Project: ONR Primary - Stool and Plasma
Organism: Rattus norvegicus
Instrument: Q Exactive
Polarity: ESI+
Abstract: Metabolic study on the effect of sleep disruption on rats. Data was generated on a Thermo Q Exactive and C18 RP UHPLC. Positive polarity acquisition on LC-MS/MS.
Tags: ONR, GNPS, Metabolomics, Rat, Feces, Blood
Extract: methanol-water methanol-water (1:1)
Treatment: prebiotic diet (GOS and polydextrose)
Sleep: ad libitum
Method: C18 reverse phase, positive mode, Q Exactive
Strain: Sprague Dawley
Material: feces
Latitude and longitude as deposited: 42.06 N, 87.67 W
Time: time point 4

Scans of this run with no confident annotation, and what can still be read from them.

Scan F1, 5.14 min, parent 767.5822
> 30 %: 357.278 [C24H37O2+]
5–30 %: 358.283 339.269 [C24H35O+] 275.200 [C18H27O2+] 247.169 [C16H23O2+] 221.153 [C14H21O2+] 201.164 [C15H21+] 175.148 [C13H19+] 161.132 [C12H17+] 149.132 [C11H17+] 147.117 [C11H15+] 135.117 [C10H15+] 133.101 [C10H13+] 121.102 [C9H13+] 109.101 [C8H13+] 107.086 [C8H11+] 95.086 [C7H11+] 81.070 [C6H9+]
Interpretation: Tentatively CC(CCC(=O)OC1CCC2(C)C(CCC3C2CC(O)C2(C)C(C(C)CCC(=O)O)CCC32)C1)C1CCC2C3CCC4CC(O)CCC4(C)C3CC(O)C12C or a related isomer (C48H78O7, [M+H]+). Likely class: Steroids and steroid derivatives. (p = 0.51)

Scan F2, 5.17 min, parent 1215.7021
> 30 %: 315.168 202.084
5–30 %: 619.346 327.168 316.171 148.073 [C7H11NNaO+]
≤ 5 %: 620.349 328.171 203.087
Interpretation: Ion formula probably C66H96N8NaO12+. Likely class: Tetrapyrroles and derivatives. (p = 0.88).
Possible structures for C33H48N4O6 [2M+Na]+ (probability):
  30% Stercobilinogen, CCC1C(=O)NC(Cc2[nH]c(Cc3[nH]c(CC4NC(=O)C(C)C4CC)c(C)c3CCC(=O)O)c(CCC(=O)O)c2C)C1C
  70% other

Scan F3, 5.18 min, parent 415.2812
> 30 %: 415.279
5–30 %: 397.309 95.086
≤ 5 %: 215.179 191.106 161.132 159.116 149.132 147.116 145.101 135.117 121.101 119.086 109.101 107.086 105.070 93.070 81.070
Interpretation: Low-mass fragments fit 149.132 C11H17+, 147.116 C11H15+, 135.117 C10H15+, 121.101 C9H13+, 119.086 C9H11+, 109.101 C8H13+, 107.086 C8H11+, 105.070 C8H9+, 95.086 C7H11+, 93.070 C7H9+, 81.070 C6H9+.

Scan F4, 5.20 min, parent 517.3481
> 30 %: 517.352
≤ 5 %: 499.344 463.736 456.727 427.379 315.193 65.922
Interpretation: Ion formula probably C29H50NaO6+. This scan alone may not settle the call.

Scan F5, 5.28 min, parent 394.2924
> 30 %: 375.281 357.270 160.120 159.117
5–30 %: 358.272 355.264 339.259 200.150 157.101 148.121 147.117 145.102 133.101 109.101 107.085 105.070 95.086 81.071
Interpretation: Low-mass fragments fit 159.117 C12H15+, 157.101 C12H13+, 147.117 C11H15+, 145.102 C11H13+, 133.101 C10H13+, 109.101 C8H13+, 107.085 C8H11+, 105.070 C8H9+, 95.086 C7H11+, 81.071 C6H9+.

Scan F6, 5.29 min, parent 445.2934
> 30 %: 445.295 [precursor]
5–30 %: 427.283 [C27H39O4+ (loss of H2O)] 409.269 399.289 [C26H39O3+ (loss of CH2O2)] 381.278 [C26H37O2+ (loss of CH2O2 + H2O)] 255.210 [C19H27+] 165.127 [C11H17O+] 161.132 [C12H17+] 159.117 [C12H15+] 149.096 [C10H13O+] 147.117 [C11H15+] 145.101 [C11H13+] 133.101 [C10H13+] 121.101 [C9H13+] 109.101 [C8H13+] 107.086 [C8H11+] 95.086 [C7H11+] 81.070 [C6H9+]
Interpretation: Composition C27H41O5+; not identified further. This scan alone may not settle the call. (p = 0.90)

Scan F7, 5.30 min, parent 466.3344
> 30 %: 92.053 [C3H10NS+] 75.027 [C3H7S+]
5–30 %: 466.336 [precursor] 448.324 [C27H46NO2S+ (loss of H2O)] 430.312 [C27H44NOS+ (loss of 2 H2O)] 418.330 [C26H44NO3+ (loss of CH4S)] 339.268 [C24H35O+]
≤ 5 %: 321.258 [C24H33+] 213.163 201.164 175.148 161.132 159.117 133.101 119.086 107.086 85.065 81.071
Interpretation: Tentatively CSCCNC(=O)CCC(C)C1CCC2C3CCC4CC(O)CCC4(C)C3CC(O)C12C or a related isomer (C27H47NO3S, [M+H]+). Likely class: Steroids and steroid derivatives. (p = 0.52).
Possible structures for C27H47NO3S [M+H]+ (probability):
  32% CSCCNC(=O)CCC(C)C1CCC2C3CCC4CC(O)CCC4(C)C3CC(O)C12C
  19% CSCCNC(=O)CCC(C)C1CCC2C3C(O)CC4CC(O)CCC4(C)C3CCC12C
  49% other

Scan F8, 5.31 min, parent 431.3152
> 30 %: 75.027
5–30 %: 413.304 [C27H41O3+ (loss of H2O)] 215.179 [C16H23+] 201.163 [C15H21+] 175.148 [C13H19+] 161.133 [C12H17+] 159.117 [C12H15+] 147.116 [C11H15+] 145.101 [C11H13+] 135.117 [C10H15+] 133.101 [C10H13+] 121.101 [C9H13+] 119.086 [C9H11+] 109.101 [C8H13+] 107.086 [C8H11+] 95.086 [C7H11+] 92.053 81.070 [C6H9+]
Interpretation: Ion formula probably C27H43O4+. (p = 0.78).
Possible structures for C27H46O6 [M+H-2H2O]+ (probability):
  6% CC(CCC(=O)OCC(O)CO)C1CCC2C3C(O)CC4CC(O)CCC4(C)C3CCC12C (in silico)
  4% CC(CCC(=O)OCC(O)CO)C1CCC2C3CC(O)C4CC(O)CCC4(C)C3CCC12C (in silico)
  90% other

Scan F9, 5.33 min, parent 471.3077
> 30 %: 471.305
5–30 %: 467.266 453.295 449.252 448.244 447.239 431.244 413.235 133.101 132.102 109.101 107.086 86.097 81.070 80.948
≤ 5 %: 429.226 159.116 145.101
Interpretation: Low-mass fragments fit 145.101 C11H13+, 133.101 C10H13+, 109.101 C8H13+, 107.086 C8H11+, 86.097 C5H12N+, 81.070 C6H9+. Commonly read as 86.097 (leucine or isoleucine immonium), though other structures fit.

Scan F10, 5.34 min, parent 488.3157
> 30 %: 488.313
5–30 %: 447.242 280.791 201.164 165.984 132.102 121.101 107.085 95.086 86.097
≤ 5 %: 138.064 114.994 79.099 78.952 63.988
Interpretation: Low-mass fragments fit 132.102 C6H14NO2+, 121.101 C9H13+, 107.085 C8H11+, 86.097 C5H12N+. Commonly read as 86.097 (leucine or isoleucine immonium), though other structures fit.

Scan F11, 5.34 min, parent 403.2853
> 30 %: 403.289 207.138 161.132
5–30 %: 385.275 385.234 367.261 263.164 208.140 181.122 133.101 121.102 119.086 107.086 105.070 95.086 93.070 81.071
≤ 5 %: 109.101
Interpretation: Mass differences fit H2O to 385.275. Ranked ion formulas (unconfirmed): C25H39O4+ (81% of fragment height). Under C25H39O4+: peaks explained: 385.275 C25H37O3+, 263.164 C16H23O3+, 207.138 C13H19O2+, 181.122 C11H17O2+, 161.132 C12H17+, 133.101 C10H13+, 121.102 C9H13+, 119.086 C9H11+, 109.101 C8H13+, 107.086 C8H11+, 105.070 C8H9+, 95.086 C7H11+, 93.070 C7H9+, 81.071 C6H9+.

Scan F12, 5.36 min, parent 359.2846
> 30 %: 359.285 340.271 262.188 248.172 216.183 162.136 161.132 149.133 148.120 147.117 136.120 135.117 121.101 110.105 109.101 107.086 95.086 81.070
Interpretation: Low-mass fragments fit 149.133 C11H17+, 147.117 C11H15+, 135.117 C10H15+, 121.101 C9H13+, 109.101 C8H13+, 107.086 C8H11+, 95.086 C7H11+, 81.070 C6H9+.

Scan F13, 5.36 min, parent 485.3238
> 30 %: 485.322 [precursor]
5–30 %: 81.070 [C6H9+] 72.941
Interpretation: Ion formula probably C28H46NaO5+. This ion alone may not settle the call. (p = 0.58)

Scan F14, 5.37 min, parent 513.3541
> 30 %: 513.358 [precursor]
5–30 %: 467.267 449.260 431.251 361.235 [C20H34NaO4+] 345.241 [C20H34NaO3+] 329.248 [C22H33O2+]
≤ 5 %: 458.087 456.953 429.300 413.305 373.241 357.240 [C21H34NaO3+] 296.246 289.177 [C16H26NaO3+] 244.213 219.256 191.104 [C10H16NaO2+]
Interpretation: Ion C30H50NaO5+, likely [M+Na]+ of C30H50O5; structure open. This scan alone may not settle the call. (p = 0.74).
Possible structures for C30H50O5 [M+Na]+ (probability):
  18% Cycloastragenol, CC(C)(O)C1CCC(C)(C2C(O)CC3(C)C4CC(O)C5C(C)(C)C(O)CCC56CC46CCC23C)O1
  4% Fasciculol H, CC(CCC(O)C(C)(C)O)C1CCC2(C)C3=C(CC(=O)C12C)C1(C)CC(O)C(O)C(C)(C)C1CC3
  78% other

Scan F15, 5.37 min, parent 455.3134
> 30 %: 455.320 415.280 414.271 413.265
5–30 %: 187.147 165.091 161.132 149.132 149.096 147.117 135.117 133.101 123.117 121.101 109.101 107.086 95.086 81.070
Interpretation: Low-mass fragments fit 161.132 C12H17+, 149.132 C11H17+, 149.096 C10H13O+, 147.117 C11H15+, 135.117 C10H15+, 133.101 C10H13+, 123.117 C9H15+, 121.101 C9H13+, 109.101 C8H13+, 107.086 C8H11+, 95.086 C7H11+, 81.070 C6H9+.

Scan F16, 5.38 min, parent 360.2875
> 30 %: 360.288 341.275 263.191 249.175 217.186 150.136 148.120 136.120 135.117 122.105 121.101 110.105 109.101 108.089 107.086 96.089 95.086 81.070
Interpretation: Low-mass fragments fit 135.117 C10H15+, 121.101 C9H13+, 109.101 C8H13+, 107.086 C8H11+, 95.086 C7H11+, 81.070 C6H9+.

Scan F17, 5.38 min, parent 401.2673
> 30 %: 401.268 [precursor]
5–30 %: 383.296 383.255 382.279 187.147 173.133 [C13H17+] 161.132 [C12H17+] 159.117 [C12H15+] 147.117 [C11H15+] 135.117 [C10H15+] 133.102 [C10H13+] 121.101 [C9H13+] 109.102 [C8H13+] 107.086 [C8H11+] 95.086 [C7H11+] 93.071 [C7H9+] 81.070 [C6H9+] 69.070 [C5H9+]
Interpretation: Ion formula probably C25H37O4+. (p = 0.75)

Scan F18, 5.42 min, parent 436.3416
> 30 %: 373.273 [C24H37O3+ (loss of C2H9NO)] 309.255 233.139 159.117 [C12H15+] 145.101 [C11H13+] 95.086 [C7H11+] 93.070 [C7H9+] 91.936 53.056
Interpretation: Composition C26H46NO4+; not identified further. Likely class: Steroids and steroid derivatives. (p = 0.97)

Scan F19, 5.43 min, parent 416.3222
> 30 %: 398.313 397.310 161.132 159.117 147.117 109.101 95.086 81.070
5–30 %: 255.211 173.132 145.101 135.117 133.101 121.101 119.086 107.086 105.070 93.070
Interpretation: Ion formula probably C27H43O3+. The selected precursor is its M+1 isotope peak. (p = 0.86)

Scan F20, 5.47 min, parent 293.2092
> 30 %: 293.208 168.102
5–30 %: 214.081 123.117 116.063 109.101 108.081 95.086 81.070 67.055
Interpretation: Low-mass fragments fit 123.117 C9H15+, 109.101 C8H13+, 95.086 C7H11+, 81.070 C6H9+, 67.055 C5H7+.

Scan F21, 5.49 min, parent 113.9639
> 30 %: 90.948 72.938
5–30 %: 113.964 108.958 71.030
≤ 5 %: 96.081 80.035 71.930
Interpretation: Likely iron adduct ion: FeC2H4NO+. (p = 0.97)

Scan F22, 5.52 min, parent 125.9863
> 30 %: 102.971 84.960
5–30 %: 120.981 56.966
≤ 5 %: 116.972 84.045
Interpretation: Likely calcium adduct ion: CaC3H4NO2+. (p = 0.65)

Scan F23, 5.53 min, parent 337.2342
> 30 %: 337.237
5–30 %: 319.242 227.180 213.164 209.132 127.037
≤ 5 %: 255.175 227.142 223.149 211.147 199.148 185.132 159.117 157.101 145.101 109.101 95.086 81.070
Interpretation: Ion formula probably C20H33O4+.

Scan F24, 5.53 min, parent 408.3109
> 30 %: 373.273 [C24H37O3+ (loss of H2O + NH3)] 355.263 [C24H35O2+ (loss of 2 H2O + NH3)]
5–30 %: 356.267 337.253 [C24H33O+ (loss of H9NO3)] 273.185 213.164 [C16H21+] 199.149 [C15H19+] 175.112 [C12H15O+] 161.132 [C12H17+] 159.117 [C12H15+] 149.096 [C10H13O+] 147.116 [C11H15+] 145.100 121.102 [C9H13+] 109.102 [C8H13+] 107.086 [C8H11+] 95.086 [C7H11+] 81.070 [C6H9+]
Interpretation: Ion C24H42NO4+, likely [M+NH4]+ of C24H38O4; structure open. Likely class: Steroids and steroid derivatives. (p = 0.95).
Possible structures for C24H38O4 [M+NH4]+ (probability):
  30% Apocholic acid, CC(CCC(=O)O)C1CCC2=C3CCC4CC(O)CCC4(C)C3CC(O)C21C
  24% 7alpha-hydroxy-3-oxo-5beta-cholan-24-oate, CC(CCC(=O)O)C1CCC2C3C(O)CC4CC(=O)CCC4(C)C3CCC12C
  9% CC(CCC(=O)O)C1CCC2C3CC(=O)C4CC(O)CCC4(C)C3CCC12C
  3% 3beta-Hydroxy-11-oxo-5beta-cholan-24-oic Acid, CC(CCC(=O)O)C1CCC2C3CCC4CC(O)CCC4(C)C3C(=O)CC12C
  34% other

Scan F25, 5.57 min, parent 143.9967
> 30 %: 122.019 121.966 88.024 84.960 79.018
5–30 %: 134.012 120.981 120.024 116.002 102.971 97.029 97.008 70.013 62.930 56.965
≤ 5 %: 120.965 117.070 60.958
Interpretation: Low-mass fragments fit 97.029 C5H5O2+, 79.018 C5H3O+.
